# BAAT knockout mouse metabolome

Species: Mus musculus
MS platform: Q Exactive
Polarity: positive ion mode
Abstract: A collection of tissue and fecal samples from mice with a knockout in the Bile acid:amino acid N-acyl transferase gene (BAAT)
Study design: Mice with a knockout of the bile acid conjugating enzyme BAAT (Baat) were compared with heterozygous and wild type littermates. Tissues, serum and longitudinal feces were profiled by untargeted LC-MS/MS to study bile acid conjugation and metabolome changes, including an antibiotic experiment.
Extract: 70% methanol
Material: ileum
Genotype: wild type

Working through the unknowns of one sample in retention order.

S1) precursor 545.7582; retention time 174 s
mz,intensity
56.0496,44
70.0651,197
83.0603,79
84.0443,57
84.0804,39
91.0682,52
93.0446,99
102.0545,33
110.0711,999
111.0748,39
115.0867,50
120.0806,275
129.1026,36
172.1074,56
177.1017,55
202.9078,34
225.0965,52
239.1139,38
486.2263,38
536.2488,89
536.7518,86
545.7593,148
By mass alone: 120.0806 C8H10N+, 110.0711 C5H8N3+, 93.0446 C5H5N2+, 83.0603 C4H7N2+, 70.0651 C4H8N+.

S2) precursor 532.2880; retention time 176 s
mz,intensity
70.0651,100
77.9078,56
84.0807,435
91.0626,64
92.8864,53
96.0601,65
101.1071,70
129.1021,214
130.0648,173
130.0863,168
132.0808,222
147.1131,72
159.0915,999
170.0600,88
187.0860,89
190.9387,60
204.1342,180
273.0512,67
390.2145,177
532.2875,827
Tentatively CC(N)C(=O)NC(C)C(=O)NC(Cc1c[nH]c2ccccc12)C(=O)NCC(=O)NC(CCCCN)C(=O)O or a related isomer (C25H37N7O6, [M+H]+).
Chance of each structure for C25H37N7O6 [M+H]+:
CC(N)C(=O)NC(C)C(=O)NC(Cc1c[nH]c2ccccc12)C(=O)NCC(=O)NC(CCCCN)C(=O)O (0.67)
none of these (0.33)

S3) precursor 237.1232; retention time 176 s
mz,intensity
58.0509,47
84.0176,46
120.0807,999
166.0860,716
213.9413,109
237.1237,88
Tentatively Ala-phe, CC(N)C(=O)NC(Cc1ccccc1)C(=O)O or a related isomer (C12H16N2O3, [M+H]+). Likely class: Carboxylic acids and derivatives.
Chance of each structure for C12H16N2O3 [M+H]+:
Ala-phe, CC(N)C(=O)NC(Cc1ccccc1)C(=O)O (0.57)
beta-Ala-Phe, NCCC(=O)NC(Cc1ccccc1)C(=O)O (0.08)
2-(ethylcarbamoylamino)-3-phenylpropanoic acid, CCNC(=O)NC(Cc1ccccc1)C(=O)O (0.04)
none of these (0.31)

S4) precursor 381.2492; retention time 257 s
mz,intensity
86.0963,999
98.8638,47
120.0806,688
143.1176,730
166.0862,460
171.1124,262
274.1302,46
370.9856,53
Tentative composition C19H33N4O4+.

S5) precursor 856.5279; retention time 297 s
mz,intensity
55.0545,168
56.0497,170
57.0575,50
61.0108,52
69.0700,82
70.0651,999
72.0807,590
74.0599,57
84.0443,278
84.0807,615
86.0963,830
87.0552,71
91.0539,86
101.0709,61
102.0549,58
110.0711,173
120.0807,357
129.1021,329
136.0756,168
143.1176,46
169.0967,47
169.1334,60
By mass alone: 120.0807 C8H10N+, 86.0963 C5H12N+, 84.0807 C5H10N+, 72.0807 C4H10N+, 70.0651 C4H8N+.

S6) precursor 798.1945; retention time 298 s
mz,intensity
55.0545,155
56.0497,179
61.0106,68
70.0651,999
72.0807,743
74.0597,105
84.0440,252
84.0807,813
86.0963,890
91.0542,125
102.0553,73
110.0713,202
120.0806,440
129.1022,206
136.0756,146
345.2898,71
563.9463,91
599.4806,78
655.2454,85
By mass alone: 120.0806 C8H10N+, 86.0963 C5H12N+, 84.0807 C5H10N+, 72.0807 C4H10N+, 70.0651 C4H8N+.
